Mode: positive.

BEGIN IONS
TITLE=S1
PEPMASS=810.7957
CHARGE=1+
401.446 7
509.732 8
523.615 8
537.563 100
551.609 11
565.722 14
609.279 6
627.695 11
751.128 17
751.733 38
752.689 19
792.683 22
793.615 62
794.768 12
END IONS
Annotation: Tentative composition C51H104NO5+. Elutes at 1743 s.

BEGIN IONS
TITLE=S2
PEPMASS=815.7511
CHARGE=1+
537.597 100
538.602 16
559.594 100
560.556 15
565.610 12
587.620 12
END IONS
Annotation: Tentative composition C51H100NaO5+. Another ion of the same compound would help confirm this. Elutes at 1743 s.

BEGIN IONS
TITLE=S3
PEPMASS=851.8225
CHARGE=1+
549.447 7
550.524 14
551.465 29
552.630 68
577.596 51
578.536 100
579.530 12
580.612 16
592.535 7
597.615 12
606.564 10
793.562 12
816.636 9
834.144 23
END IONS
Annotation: Tentative composition C53H107N2O5+. A better scan would help confirm this. Elutes at 1746 s.

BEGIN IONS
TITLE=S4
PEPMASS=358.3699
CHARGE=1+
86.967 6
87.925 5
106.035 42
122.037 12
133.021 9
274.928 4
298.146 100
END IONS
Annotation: Tentative composition C22H48NO2+. Elutes at 1747 s.

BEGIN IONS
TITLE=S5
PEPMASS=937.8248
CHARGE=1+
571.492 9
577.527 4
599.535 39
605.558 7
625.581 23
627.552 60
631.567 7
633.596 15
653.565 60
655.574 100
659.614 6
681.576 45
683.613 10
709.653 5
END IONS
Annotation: The ion is C59H110NaO6+. A better scan would help confirm this. Elutes at 1748 s.

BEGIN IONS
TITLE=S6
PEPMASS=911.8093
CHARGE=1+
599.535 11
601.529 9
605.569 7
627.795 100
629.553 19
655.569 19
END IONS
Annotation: The ion is C57H108NaO6+. A better scan would help confirm this. Elutes at 1749 s.

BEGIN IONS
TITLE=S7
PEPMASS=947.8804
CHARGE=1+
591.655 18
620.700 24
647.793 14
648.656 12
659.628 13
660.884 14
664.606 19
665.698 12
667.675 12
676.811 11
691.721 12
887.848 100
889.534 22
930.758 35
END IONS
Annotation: Tentative composition C59H115N2O6+. Another ion of the same compound would help confirm this. Elutes at 1750 s.

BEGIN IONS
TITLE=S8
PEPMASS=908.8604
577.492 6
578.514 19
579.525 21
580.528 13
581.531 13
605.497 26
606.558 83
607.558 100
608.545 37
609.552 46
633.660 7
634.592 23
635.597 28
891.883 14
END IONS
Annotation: The ion is C57H112NO6+. The selected precursor is its M+2 isotope peak. Elutes at 1750 s.

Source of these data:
Organism: Homo sapiens
Instrument: LTQ Orbitrap Velos
Study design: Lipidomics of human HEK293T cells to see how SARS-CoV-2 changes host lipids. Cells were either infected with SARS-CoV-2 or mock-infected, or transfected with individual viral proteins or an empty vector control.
Material: cells
Strain: HEK293T
Time: 48 h
Treatment: viral protein E plasmid
Dataset: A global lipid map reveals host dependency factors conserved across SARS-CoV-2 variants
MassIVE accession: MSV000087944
